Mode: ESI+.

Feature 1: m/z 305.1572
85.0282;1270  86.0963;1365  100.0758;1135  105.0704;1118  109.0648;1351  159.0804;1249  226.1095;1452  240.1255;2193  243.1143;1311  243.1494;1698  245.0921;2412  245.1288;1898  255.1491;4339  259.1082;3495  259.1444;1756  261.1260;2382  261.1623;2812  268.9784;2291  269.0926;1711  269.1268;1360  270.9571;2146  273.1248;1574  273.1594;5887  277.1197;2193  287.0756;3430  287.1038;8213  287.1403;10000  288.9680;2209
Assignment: By mass alone: 109.0648 C7H9O+, 100.0758 C5H10NO+, 86.0963 C5H12N+, 85.0282 C4H5O2+. No formula scored well. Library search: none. tR 171 s.

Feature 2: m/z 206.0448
132.0442;357(C8H6NO+ (C2H2O3 lost))  178.0498;8794(C9H8NO3+ (CO lost))  206.0449;10000(C10H8NO4+ precursor)
Assignment: Tentatively xanthurenic acid, O=C(O)c1cc(O)c2cccc(O)c2n1 (C10H7NO4, [M+H]+). tR 163 s.
Candidates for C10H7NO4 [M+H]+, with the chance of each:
  xanthurenic acid, O=C(O)c1cc(O)c2cccc(O)c2n1 0.58
  6-hydroxykynurenic acid, O=C(O)c1cc(=O)c2cc(O)ccc2[nH]1 0.05
  not listed 0.37

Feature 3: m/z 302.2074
86.0965;1072(C5H12N+)  130.0498;701(C5H8NO3+ (C9H20N2O lost))  142.0499;748(C6H8NO3+ (C8H20N2O lost))  197.1284;983(C10H17N2O2+ (C4H11NO2 lost))  198.1123;10000(C10H16NO3+ (C4H12N2O lost))  243.1339;4905(C11H19N2O4+ (C3H9N lost))  302.2063;2715(C14H28N3O4+ precursor)
Assignment: Ion formula probably C14H28N3O4+. tR 158 s.

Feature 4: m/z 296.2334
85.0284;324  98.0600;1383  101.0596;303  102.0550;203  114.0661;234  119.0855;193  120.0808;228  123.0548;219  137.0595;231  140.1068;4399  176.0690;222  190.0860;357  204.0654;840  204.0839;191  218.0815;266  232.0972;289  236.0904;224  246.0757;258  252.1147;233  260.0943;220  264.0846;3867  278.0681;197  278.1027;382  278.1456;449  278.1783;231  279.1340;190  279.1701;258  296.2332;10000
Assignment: By mass alone: 140.1068 C8H14NO+, 120.0808 C8H10N+, 114.0661 C4H8N3O+, 101.0596 C5H9O2+, 98.0600 C5H8NO+, 85.0284 C4H5O2+. No formula scored well. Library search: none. tR 173 s.

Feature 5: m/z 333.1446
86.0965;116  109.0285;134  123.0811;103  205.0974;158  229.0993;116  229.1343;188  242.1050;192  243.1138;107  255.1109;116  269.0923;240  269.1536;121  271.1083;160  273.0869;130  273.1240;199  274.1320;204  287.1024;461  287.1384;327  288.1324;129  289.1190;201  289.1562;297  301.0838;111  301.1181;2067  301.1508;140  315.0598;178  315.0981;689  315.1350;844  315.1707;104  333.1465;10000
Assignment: Mass differences fit H2O to 315.1350, CH4O to 301.1181, CH2O2 to 287.1384, C2H6O to 287.1024. By mass alone: 109.0285 C6H5O2+, 86.0965 C5H12N+. No formula scored well. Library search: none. tR 159 s.

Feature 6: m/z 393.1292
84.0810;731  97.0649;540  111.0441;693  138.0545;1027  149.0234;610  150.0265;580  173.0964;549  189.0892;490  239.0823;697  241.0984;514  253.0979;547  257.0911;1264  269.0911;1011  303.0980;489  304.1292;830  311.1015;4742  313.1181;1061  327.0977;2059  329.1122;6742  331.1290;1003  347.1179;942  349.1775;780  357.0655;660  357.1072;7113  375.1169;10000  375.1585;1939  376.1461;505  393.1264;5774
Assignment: Mass differences fit 2 H2O to 357.1072, CH2O2 + H2O to 329.1122. By mass alone: 138.0545 C7H8NO2+, 111.0441 C6H7O2+, 97.0649 C6H9O+, 84.0810 C5H10N+. No formula scored well. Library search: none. tR 163 s.

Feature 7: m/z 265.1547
89.1073;953(C4H13N2+ from *NCCCCN)  145.0283;2079(C9H5O2+ (C5H16N2O lost))  148.1120;626(C10H14N+ (C4H7NO3 lost))  174.0917;648(C11H12NO+ (C3H9NO2 lost))  176.0703;438(C10H10NO2+ (C4H11NO lost))  177.0545;10000(C10H9O3+ feruloyl acylium)  219.1155;629  247.1082;1826  247.1437;707(C14H19N2O2+ (H2O lost))  248.0916;562  248.1282;558(C14H18NO3+ (NH3 lost))  265.1555;9399(C14H21N2O3+ precursor)
Assignment: [M+H]+ of C14H20N2O3, probably Feruloylputrescine, COc1cc(C=CC(=O)NCCCCN)ccc1O. tR 167 s.
Candidates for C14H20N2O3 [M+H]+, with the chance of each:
  Feruloylputrescine, COc1cc(C=CC(=O)NCCCCN)ccc1O 0.73
  COc1ccc(C=CC(=O)NCCCCN)cc1O 0.03
  not listed 0.24

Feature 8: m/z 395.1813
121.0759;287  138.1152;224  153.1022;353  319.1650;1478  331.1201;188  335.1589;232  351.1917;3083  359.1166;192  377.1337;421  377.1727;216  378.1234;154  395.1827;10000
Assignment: Mass differences fit CO2 to 351.1917. Formula candidates: C19H27N2O7+ (63% of fragment height). Top candidate: [M+H]+ of C19H26N2O7. Under C19H27N2O7+: assigned ions: 351.1917 C18H27N2O5+, 319.1650 C17H23N2O4+, 153.1022 C8H13N2O+, 121.0759 C7H9N2+. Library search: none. tR 162 s.

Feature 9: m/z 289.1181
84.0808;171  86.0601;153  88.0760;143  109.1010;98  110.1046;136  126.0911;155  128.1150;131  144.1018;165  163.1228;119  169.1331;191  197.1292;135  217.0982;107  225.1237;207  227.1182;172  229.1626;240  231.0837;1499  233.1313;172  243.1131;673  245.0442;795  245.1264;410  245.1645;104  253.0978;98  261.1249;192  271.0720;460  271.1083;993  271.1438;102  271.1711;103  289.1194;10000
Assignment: Likely formula C15H16N2O4 ([M+H]+, ion C15H17N2O4+). tR 156 s.

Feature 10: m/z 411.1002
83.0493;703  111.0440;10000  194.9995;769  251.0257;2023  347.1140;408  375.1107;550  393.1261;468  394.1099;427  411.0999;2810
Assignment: By mass alone: 111.0440 C6H7O2+, 83.0493 C5H7O+. No formula scored well. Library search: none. tR 164 s.

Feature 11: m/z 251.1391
205.0976;251(C11H13N2O2+ (C2H6O lost))  205.1339;1859(C12H17N2O+ (CH2O2 lost))  215.0822;548  233.0938;1552  233.1286;5830(C13H17N2O2+ (H2O lost))  251.1391;10000(C13H19N2O3+ precursor)
Assignment: Likely formula C13H18N2O3 ([M+H]+, ion C13H19N2O3+). tR 173 s.

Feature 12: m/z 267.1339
81.0448;435(C4H5N2+ (C9H14O4 lost))  95.0855;498(C7H11+ (C6H8N2O4 lost))  100.0757;294(C5H10NO+ (C8H9NO3 lost))  109.0646;216(C7H9O+ (C6H10N2O3 lost))  110.0839;264  111.0917;542(C6H11N2+ (C7H8O4 lost))  120.0807;2281(C8H10N+ (C5H9NO4 lost))  123.0803;286  127.0503;1306(C5H7N2O2+ (C8H12O2 lost))  147.0803;217(C10H11O+ (C3H8N2O3 lost))  163.0866;270(C9H11N2O+ (C4H8O3 lost))  166.0862;3529(C9H12NO2+ (C4H7NO2 lost))  179.0823;394(C9H11N2O2+ (C4H8O2 lost))  189.0908;219(C12H13O2+ (CH6N2O2 lost))  191.1183;751(C11H15N2O+ (C2H4O3 lost))  203.1197;430  207.1128;389(C11H15N2O2+ (C2H4O2 lost))  221.1294;1872(C12H17N2O2+ (CH2O2 lost))  222.1118;219(C12H16NO3+ (CH3NO lost))  223.1070;301(C11H15N2O3+ (C2H4O lost))  223.1440;238(C12H19N2O2+ (CO2 lost))  235.0726;501  235.1086;1098(C12H15N2O3+ (CH4O lost))  249.0490;219  249.0922;581  249.1240;1565(C13H17N2O3+ (H2O lost))  249.1625;806  267.1337;10000(C13H19N2O4+ precursor)
Assignment: Likely formula C13H18N2O4 ([M+H]+, ion C13H19N2O4+). tR 161 s.
Candidates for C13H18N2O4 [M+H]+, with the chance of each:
  H-Thr-Phe-OH, CC(O)C(N)C(=O)NC(Cc1ccccc1)C(=O)O 0.15
  not listed 0.85

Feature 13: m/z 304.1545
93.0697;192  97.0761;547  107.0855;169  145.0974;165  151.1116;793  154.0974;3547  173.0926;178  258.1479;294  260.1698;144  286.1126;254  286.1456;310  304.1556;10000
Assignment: By mass alone: 154.0974 C7H12N3O+, 151.1116 C10H15O+, 97.0761 C5H9N2+, 93.0697 C7H9+. No formula scored well. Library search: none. tR 160 s.

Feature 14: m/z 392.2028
84.0808;557(C5H10N+)  86.0962;501(C5H12N+)  93.0696;540(C7H9+)  109.0648;571(C7H9O+)  125.0594;815(C7H9O2+)  126.0551;1890(C6H8NO2+)  138.0548;10000(C7H8NO2+)  144.0652;1401(C6H10NO3+)  149.0233;7228(C8H5O3+)  150.0265;3557  162.0763;1000(C6H12NO4+)  164.0712;578(C9H10NO2+)  166.0863;559(C9H12NO2+)  167.0334;1153(C8H7O4+)  168.0653;4118(C8H10NO3+)  186.0760;2148(C8H12NO4+)  189.0897;645  236.1489;1614(C10H22NO5+ (C6H8N2O3 lost))  286.1077;796  314.1079;481  339.1075;683  346.1328;1068  347.1440;1806(C14H23N2O8+ (C2H7N lost))  374.0857;701  374.1265;2281  374.1669;1534  374.2166;832  375.1176;781
Assignment: Ion formula probably C16H30N3O8+. tR 158 s.

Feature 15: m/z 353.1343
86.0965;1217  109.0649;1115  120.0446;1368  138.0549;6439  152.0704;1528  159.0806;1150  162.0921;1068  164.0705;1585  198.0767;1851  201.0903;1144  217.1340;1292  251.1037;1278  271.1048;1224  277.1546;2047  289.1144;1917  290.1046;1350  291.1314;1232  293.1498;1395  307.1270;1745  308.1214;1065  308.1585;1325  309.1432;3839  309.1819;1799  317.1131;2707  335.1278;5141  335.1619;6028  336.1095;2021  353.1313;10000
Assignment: Composition C16H21N2O7+; not identified further. tR 165 s.

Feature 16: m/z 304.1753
84.0444;408(C4H6NO+)  85.0285;662(C4H5O2+)  93.0700;486(C7H9+)  97.0760;1060  97.1012;603(C7H13+)  102.0549;1488(C4H8NO2+)  116.0705;4412(C5H10NO2+ (C9H16O4 lost))  125.0597;566(C7H9O2+ (C7H17NO4 lost))  125.0960;476(C8H13O+ (C6H13NO5 lost))  151.1116;1386(C10H15O+ (C4H11NO5 lost))  154.0974;7264  162.0758;507(C6H12NO4+ (C8H14O2 lost))  244.1542;10000(C12H22NO4+ (C2H4O2 lost))  251.0914;440  258.1505;402  260.1368;418  286.1171;1164  286.1463;763  287.1039;538
Assignment: Ion formula probably C14H26NO6+. tR 165 s.

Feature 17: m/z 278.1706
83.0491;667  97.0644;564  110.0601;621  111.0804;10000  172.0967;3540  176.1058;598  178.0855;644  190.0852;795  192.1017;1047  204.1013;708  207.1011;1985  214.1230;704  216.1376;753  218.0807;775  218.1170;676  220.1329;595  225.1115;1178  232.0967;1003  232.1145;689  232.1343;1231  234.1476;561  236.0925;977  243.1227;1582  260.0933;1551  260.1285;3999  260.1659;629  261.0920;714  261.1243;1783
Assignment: By mass alone: 172.0967 C8H14NO3+, 111.0804 C7H11O+, 97.0644 C6H9O+, 83.0491 C5H7O+. No formula scored well. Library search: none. tR 166 s.

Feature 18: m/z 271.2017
126.1277;10000(C8H16N+ (C6H11NO3 lost))  271.2021;1708(C14H27N2O3+ precursor)
Assignment: Ion formula probably C14H27N2O3+. tR 156 s.

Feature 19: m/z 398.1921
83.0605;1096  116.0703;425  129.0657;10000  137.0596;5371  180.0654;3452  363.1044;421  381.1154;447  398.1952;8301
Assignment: By mass alone: 129.0657 C5H9N2O2+, 83.0605 C4H7N2+. Formula candidates: C18H28N3O7+ (77% of fragment height). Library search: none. tR 162 s.

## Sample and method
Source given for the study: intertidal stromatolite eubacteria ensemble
Acquired on: Q Exactive
Extract: methanol (100%)
Material: pool water (dissolved organic matter)
Setting: stromatolite barrage pool
Site: S8
Method: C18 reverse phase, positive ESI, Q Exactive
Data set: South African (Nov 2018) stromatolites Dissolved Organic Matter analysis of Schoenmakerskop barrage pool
